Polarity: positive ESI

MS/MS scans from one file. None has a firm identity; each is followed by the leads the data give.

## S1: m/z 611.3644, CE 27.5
- 55.055 | 141 [C4H7+]
- 67.055 | 200 [C5H7+]
- 69.034 | 228 [C4H5O+]
- 69.071 | 289 [C5H9+]
- 79.055 | 162 [C6H7+]
- 81.034 | 176 [C5H5O+]
- 81.071 | 793 [C6H9+]
- 85.029 | 557 [C4H5O2+]
- 85.065 | 290 [C5H9O+]
- 87.008 | 191 [C3H3O3+]
- 93.071 | 325 [C7H9+]
- 95.086 | 671 [C7H11+]
- 97.029 | 188 [C5H5O2+]
- 99.081 | 254 [C6H11O+]
- 105.019 | 154 [C3H5O4+]
- 107.086 | 331 [C8H11+]
- 109.029 | 163 [C6H5O2+]
- 109.102 | 353 [C8H13+]
- 121.102 | 279 [C9H13+]
- 123.117 | 210 [C9H15+]
- 127.039 | 321 [C6H7O3+]
- 135.117 | 132 [C10H15+]
- 137.133 | 157 [C10H17+]
- 147.044 | 182 [C9H7O2+]
- 149.133 | 313 [C11H17+]
- 177.164 | 235 [C13H21+]
- 195.175 | 297 [C13H23O+]
- 213.185 | 1000 [C13H25O2+]
- 291.269 | 227 [C20H35O+]
- 297.281 | 148
- 302.042 | 154
- 303.050 | 251
- 309.280 | 406 [C20H37O2+]
- 317.065 | 245
- 327.290 | 457 [C20H39O3+]
- 479.120 | 149
ID: Best ion formula, uncertain: C29H55O13+. (p = 0.64)

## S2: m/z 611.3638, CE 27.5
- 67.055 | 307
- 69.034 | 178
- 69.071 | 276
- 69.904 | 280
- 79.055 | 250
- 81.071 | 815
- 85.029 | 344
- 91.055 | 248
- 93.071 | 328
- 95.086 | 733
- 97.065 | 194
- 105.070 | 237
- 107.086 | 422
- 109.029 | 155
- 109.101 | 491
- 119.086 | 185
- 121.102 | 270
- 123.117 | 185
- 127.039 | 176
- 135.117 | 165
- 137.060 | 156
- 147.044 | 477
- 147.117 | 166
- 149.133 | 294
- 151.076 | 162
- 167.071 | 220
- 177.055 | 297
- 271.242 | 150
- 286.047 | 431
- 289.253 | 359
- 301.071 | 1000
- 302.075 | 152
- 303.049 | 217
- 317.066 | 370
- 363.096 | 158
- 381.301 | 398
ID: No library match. Formula: undetermined. By mass alone: 167.071 C9H11O3+, 149.133 C11H17+, 147.117 C11H15+, 135.117 C10H15+, 127.039 C6H7O3+, 123.117 C9H15+, 121.102 C9H13+, 119.086 C9H11+, 109.101 C8H13+, 109.029 C6H5O2+, 107.086 C8H11+, 105.070 C8H9+, 97.065 C6H9O+, 95.086 C7H11+, 91.055 C7H7+, 85.029 C4H5O2+, 81.071 C6H9+, 79.055 C6H7+. Commonly read as 91.055 (benzyl or tropylium), though other structures fit.

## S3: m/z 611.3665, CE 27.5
- 55.055 | 148 [C4H7+]
- 67.055 | 265 [C5H7+]
- 69.034 | 224 [C4H5O+]
- 69.071 | 420 [C5H9+]
- 79.055 | 183 [C6H7+]
- 81.034 | 139 [C5H5O+]
- 81.071 | 1000 [C6H9+]
- 83.086 | 189 [C6H11+]
- 85.029 | 371 [C4H5O2+]
- 85.065 | 299 [C5H9O+]
- 87.008 | 127 [C3H3O3+]
- 91.055 | 122 [C7H7+]
- 93.071 | 321 [C7H9+]
- 95.086 | 736 [C7H11+]
- 97.029 | 153 [C5H5O2+]
- 99.081 | 175 [C6H11O+]
- 105.070 | 150 [C8H9+]
- 107.086 | 348 [C8H11+]
- 109.102 | 486 [C8H13+]
- 121.101 | 245 [C9H13+]
- 123.117 | 343 [C9H15+]
- 127.039 | 219 [C6H7O3+]
- 135.117 | 169 [C10H15+]
- 137.133 | 172 [C10H17+]
- 147.044 | 160 [C9H7O2+]
- 149.133 | 299 [C11H17+]
- 227.200 | 183 [C14H27O2+]
- 291.268 | 383 [C20H35O+]
- 297.278 | 137 [C19H37O2+]
- 303.049 | 153
- 309.279 | 569 [C20H37O2+]
- 315.086 | 178 [C17H15O6+]
- 316.091 | 207
- 317.095 | 180
- 327.290 | 606 [C20H39O3+]
- 479.145 | 253
ID: Best ion formula, uncertain: C29H55O13+. (p = 0.64)

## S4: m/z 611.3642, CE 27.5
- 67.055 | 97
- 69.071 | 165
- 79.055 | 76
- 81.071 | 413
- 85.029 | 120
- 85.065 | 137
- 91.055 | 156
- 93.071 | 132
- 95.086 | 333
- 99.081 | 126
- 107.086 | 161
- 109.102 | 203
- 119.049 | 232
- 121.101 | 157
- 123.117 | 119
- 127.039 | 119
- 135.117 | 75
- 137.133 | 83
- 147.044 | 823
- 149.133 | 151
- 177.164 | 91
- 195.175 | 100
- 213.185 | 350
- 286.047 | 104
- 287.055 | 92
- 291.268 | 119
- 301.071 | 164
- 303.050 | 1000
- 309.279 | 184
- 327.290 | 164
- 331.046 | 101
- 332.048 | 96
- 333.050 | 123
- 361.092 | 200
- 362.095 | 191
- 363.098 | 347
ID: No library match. Formula: undetermined. By mass alone: 149.133 C11H17+, 137.133 C10H17+, 135.117 C10H15+, 127.039 C6H7O3+, 123.117 C9H15+, 121.101 C9H13+, 109.102 C8H13+, 107.086 C8H11+, 99.081 C6H11O+, 95.086 C7H11+, 93.071 C7H9+, 91.055 C7H7+, 85.065 C5H9O+, 85.029 C4H5O2+, 81.071 C6H9+, 79.055 C6H7+. Commonly read as 91.055 (benzyl or tropylium), though other structures fit.

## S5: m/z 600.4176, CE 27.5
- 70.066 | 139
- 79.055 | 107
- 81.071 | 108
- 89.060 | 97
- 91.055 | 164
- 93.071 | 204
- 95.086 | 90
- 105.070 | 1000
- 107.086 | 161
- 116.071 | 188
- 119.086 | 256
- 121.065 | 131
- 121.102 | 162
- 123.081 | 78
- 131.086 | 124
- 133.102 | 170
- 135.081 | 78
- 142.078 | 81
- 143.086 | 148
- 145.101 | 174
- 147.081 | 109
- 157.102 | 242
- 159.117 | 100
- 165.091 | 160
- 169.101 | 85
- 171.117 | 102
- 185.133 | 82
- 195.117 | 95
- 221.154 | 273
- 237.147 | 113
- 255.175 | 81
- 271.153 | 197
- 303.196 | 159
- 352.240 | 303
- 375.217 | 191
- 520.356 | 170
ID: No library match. Formula: undetermined. By mass alone: 171.117 C13H15+, 169.101 C13H13+, 159.117 C12H15+, 157.102 C12H13+, 145.101 C11H13+, 143.086 C11H11+, 135.081 C9H11O+, 133.102 C10H13+, 131.086 C10H11+, 123.081 C8H11O+, 121.102 C9H13+, 121.065 C8H9O+, 119.086 C9H11+, 116.071 C5H10NO2+, 107.086 C8H11+, 105.070 C8H9+, 95.086 C7H11+, 93.071 C7H9+, 91.055 C7H7+, 89.060 C4H9O2+. Commonly read as 91.055 (benzyl or tropylium), though other structures fit.

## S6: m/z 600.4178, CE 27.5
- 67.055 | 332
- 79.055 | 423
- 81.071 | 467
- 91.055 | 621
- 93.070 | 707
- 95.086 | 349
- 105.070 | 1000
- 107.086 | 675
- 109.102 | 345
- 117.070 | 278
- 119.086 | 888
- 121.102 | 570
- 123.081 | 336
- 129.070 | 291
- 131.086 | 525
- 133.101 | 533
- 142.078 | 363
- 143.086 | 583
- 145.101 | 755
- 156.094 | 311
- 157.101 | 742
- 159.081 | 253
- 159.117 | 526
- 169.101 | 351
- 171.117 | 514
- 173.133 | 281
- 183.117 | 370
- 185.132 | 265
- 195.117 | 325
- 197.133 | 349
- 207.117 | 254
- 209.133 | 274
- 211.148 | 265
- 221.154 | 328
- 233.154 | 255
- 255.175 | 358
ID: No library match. Tentative formulas, best first: C36H59NO4P+ (100% of fragment height). By mass alone: 173.133 C13H17+, 171.117 C13H15+, 169.101 C13H13+, 159.117 C12H15+, 157.101 C12H13+, 145.101 C11H13+, 143.086 C11H11+, 133.101 C10H13+, 131.086 C10H11+, 129.070 C10H9+, 123.081 C8H11O+, 121.102 C9H13+, 119.086 C9H11+, 117.070 C9H9+, 109.102 C8H13+, 107.086 C8H11+, 105.070 C8H9+, 95.086 C7H11+, 93.070 C7H9+, 91.055 C7H7+, 81.071 C6H9+, 79.055 C6H7+. Commonly read as 91.055 (benzyl or tropylium), though other structures fit.

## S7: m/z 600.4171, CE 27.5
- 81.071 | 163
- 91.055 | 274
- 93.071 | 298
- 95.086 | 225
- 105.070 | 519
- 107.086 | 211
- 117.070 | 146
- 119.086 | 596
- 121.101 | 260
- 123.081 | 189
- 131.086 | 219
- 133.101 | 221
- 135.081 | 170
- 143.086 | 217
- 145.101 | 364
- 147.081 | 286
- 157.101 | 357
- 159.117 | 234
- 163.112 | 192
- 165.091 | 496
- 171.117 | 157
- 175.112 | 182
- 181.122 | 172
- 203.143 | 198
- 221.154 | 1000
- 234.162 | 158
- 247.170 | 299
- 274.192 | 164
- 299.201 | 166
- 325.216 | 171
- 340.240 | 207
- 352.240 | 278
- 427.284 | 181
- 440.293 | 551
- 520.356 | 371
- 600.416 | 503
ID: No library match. Tentative formulas, best first: C36H59NO4P+ (100% of fragment height). By mass alone: 171.117 C13H15+, 163.112 C11H15O+, 159.117 C12H15+, 157.101 C12H13+, 145.101 C11H13+, 143.086 C11H11+, 135.081 C9H11O+, 133.101 C10H13+, 131.086 C10H11+, 123.081 C8H11O+, 121.101 C9H13+, 119.086 C9H11+, 117.070 C9H9+, 107.086 C8H11+, 105.070 C8H9+, 95.086 C7H11+, 93.071 C7H9+, 91.055 C7H7+. Commonly read as 91.055 (benzyl or tropylium), though other structures fit.

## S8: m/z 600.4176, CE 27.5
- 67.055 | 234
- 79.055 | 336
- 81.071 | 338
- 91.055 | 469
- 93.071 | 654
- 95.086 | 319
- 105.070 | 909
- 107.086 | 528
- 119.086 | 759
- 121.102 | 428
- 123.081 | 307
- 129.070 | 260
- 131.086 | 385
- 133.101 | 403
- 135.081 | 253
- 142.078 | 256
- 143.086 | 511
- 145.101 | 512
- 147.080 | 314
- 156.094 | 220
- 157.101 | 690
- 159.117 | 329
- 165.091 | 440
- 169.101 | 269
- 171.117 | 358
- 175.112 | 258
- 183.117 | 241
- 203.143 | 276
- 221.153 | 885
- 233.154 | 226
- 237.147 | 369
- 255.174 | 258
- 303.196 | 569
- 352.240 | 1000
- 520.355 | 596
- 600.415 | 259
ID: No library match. Tentative formulas, best first: C36H59NO4P+ (96% of fragment height). By mass alone: 171.117 C13H15+, 169.101 C13H13+, 159.117 C12H15+, 157.101 C12H13+, 145.101 C11H13+, 143.086 C11H11+, 135.081 C9H11O+, 133.101 C10H13+, 131.086 C10H11+, 129.070 C10H9+, 123.081 C8H11O+, 121.102 C9H13+, 119.086 C9H11+, 107.086 C8H11+, 105.070 C8H9+, 95.086 C7H11+, 93.071 C7H9+, 91.055 C7H7+, 81.071 C6H9+, 79.055 C6H7+. Commonly read as 91.055 (benzyl or tropylium), though other structures fit.

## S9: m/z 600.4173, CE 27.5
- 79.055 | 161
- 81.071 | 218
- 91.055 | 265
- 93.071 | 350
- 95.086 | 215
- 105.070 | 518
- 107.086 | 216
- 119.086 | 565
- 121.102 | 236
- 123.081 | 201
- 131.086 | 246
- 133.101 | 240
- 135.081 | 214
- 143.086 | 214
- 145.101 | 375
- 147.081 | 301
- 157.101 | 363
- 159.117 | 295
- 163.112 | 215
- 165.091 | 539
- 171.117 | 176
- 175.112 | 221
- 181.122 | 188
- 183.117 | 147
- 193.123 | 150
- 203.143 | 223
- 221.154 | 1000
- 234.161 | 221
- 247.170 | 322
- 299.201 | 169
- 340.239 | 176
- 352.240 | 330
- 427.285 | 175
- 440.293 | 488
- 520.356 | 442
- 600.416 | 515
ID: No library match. Tentative formulas, best first: C36H59NO4P+ (100% of fragment height). By mass alone: 171.117 C13H15+, 163.112 C11H15O+, 159.117 C12H15+, 157.101 C12H13+, 145.101 C11H13+, 143.086 C11H11+, 135.081 C9H11O+, 133.101 C10H13+, 131.086 C10H11+, 123.081 C8H11O+, 121.102 C9H13+, 119.086 C9H11+, 107.086 C8H11+, 105.070 C8H9+, 95.086 C7H11+, 93.071 C7H9+, 91.055 C7H7+, 81.071 C6H9+. Commonly read as 91.055 (benzyl or tropylium), though other structures fit.

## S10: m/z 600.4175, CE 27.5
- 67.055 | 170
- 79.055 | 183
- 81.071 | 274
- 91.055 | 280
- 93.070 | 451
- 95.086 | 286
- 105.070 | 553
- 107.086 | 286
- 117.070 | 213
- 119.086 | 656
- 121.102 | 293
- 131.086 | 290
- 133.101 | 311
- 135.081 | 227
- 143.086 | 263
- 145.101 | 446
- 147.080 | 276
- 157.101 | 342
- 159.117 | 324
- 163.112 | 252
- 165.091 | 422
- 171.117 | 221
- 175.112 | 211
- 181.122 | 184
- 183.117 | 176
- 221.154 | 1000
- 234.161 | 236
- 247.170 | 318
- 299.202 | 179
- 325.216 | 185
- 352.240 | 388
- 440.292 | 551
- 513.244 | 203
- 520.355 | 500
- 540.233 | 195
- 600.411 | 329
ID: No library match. Tentative formulas, best first: C36H59NO4P+ (100% of fragment height). By mass alone: 171.117 C13H15+, 163.112 C11H15O+, 159.117 C12H15+, 157.101 C12H13+, 145.101 C11H13+, 143.086 C11H11+, 135.081 C9H11O+, 133.101 C10H13+, 131.086 C10H11+, 121.102 C9H13+, 119.086 C9H11+, 117.070 C9H9+, 107.086 C8H11+, 105.070 C8H9+, 95.086 C7H11+, 93.070 C7H9+, 91.055 C7H7+, 81.071 C6H9+, 79.055 C6H7+. Commonly read as 91.055 (benzyl or tropylium), though other structures fit.

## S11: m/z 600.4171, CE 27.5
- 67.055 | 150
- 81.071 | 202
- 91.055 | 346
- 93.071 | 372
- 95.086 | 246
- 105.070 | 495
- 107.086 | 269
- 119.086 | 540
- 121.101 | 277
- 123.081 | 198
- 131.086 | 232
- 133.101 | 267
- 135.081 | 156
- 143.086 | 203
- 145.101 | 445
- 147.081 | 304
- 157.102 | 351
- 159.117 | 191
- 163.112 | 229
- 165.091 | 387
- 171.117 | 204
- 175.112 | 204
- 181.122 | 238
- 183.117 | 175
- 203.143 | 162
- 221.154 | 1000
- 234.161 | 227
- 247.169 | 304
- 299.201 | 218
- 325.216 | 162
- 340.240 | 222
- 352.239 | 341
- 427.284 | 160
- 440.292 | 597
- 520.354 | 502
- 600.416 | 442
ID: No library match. Tentative formulas, best first: C36H59NO4P+ (100% of fragment height). By mass alone: 171.117 C13H15+, 163.112 C11H15O+, 159.117 C12H15+, 157.102 C12H13+, 145.101 C11H13+, 143.086 C11H11+, 135.081 C9H11O+, 133.101 C10H13+, 131.086 C10H11+, 123.081 C8H11O+, 121.101 C9H13+, 119.086 C9H11+, 107.086 C8H11+, 105.070 C8H9+, 95.086 C7H11+, 93.071 C7H9+, 91.055 C7H7+, 81.071 C6H9+. Commonly read as 91.055 (benzyl or tropylium), though other structures fit.

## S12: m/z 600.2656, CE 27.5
- 69.034 | 69 [C4H5O+]
- 81.034 | 59 [C5H5O+]
- 85.029 | 95 [C4H5O2+]
- 88.040 | 1000
- 95.050 | 35
- 97.029 | 43 [C5H5O2+]
- 98.061 | 36
- 99.045 | 65 [C5H7O2+]
- 107.050 | 76 [C7H7O+]
- 109.029 | 54 [C6H5O2+]
- 109.065 | 32
- 109.102 | 36
- 119.086 | 32
- 121.065 | 39
- 127.039 | 52 [C6H7O3+]
- 131.086 | 35
- 136.062 | 63
- 144.066 | 349
- 159.081 | 33
- 165.091 | 315 [C10H13O2+]
- 171.117 | 36
- 189.127 | 121 [C13H17O+]
- 191.107 | 75 [C12H15O2+]
- 229.159 | 45 [C16H21O+]
- 247.170 | 158 [C16H23O2+]
- 249.113 | 303 [C14H17O4+]
- 252.124 | 36
- 265.180 | 229 [C16H25O3+]
- 296.149 | 62 [C15H22NO5+]
- 303.051 | 76 [C15H11O7+]
- 304.054 | 137
- 305.055 | 102
- 306.060 | 90
- 334.201 | 115 [C19H28NO4+]
- 352.212 | 615 [C19H30NO5+]
- 600.266 | 355 [C28H42NO13+ (precursor)]
ID: Best ion formula, uncertain: C28H42NO13+. (p = 0.86)

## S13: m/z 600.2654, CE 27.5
- 82.066 | 27
- 88.040 | 22
- 98.061 | 124 [C5H8NO+]
- 116.071 | 36
- 144.066 | 1000 [C6H10NO3+]
- 352.212 | 230 [C19H30NO5+]
- 600.266 | 55 [C28H42NO13+ (precursor)]
ID: Best ion formula, uncertain: C28H42NO13+. (p = 0.78)

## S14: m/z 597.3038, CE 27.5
- 55.055 | 110 [C4H7+]
- 57.035 | 56 [C3H5O+]
- 67.055 | 256 [C5H7+]
- 69.034 | 21
- 69.071 | 130 [C5H9+]
- 79.055 | 94 [C6H7+]
- 81.071 | 304 [C6H9+]
- 83.086 | 74 [C6H11+]
- 91.055 | 55 [C7H7+]
- 93.070 | 93 [C7H9+]
- 95.086 | 226 [C7H11+]
- 97.065 | 23
- 97.102 | 34
- 98.985 | 84 [H4O4P+]
- 105.070 | 53 [C8H9+]
- 107.086 | 54 [C8H11+]
- 109.102 | 84 [C8H13+]
- 119.086 | 46 [C9H11+]
- 121.102 | 50 [C9H13+]
- 123.117 | 28
- 133.101 | 48 [C10H13+]
- 145.101 | 23
- 147.117 | 27
- 155.011 | 32
- 261.038 | 24
- 263.237 | 25
- 303.049 | 134 [C8H16O10P+]
- 337.274 | 1000 [C21H37O3+]
- 537.249 | 26
ID: Tentatively the lipid LPI 18:2 (C27H49O12P, [M+H]+). (p = 0.64)

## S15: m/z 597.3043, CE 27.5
- 55.055 | 117 [C4H7+]
- 57.034 | 68 [C3H5O+]
- 67.055 | 229 [C5H7+]
- 69.071 | 143 [C5H9+]
- 79.055 | 81 [C6H7+]
- 81.071 | 280 [C6H9+]
- 83.086 | 74 [C6H11+]
- 91.055 | 48 [C7H7+]
- 93.071 | 83 [C7H9+]
- 95.086 | 175 [C7H11+]
- 97.102 | 36
- 98.985 | 90 [H4O4P+]
- 105.070 | 36
- 107.086 | 41 [C8H11+]
- 109.029 | 20
- 109.102 | 69 [C8H13+]
- 119.086 | 31
- 121.101 | 39
- 123.117 | 23
- 133.102 | 32
- 147.117 | 25
- 155.010 | 23
- 261.037 | 22
- 263.237 | 21
- 303.050 | 21
- 337.274 | 1000 [C21H37O3+]
ID: Tentatively the lipid LPI 18:2 (C27H49O12P, [M+H]+). (p = 0.64)
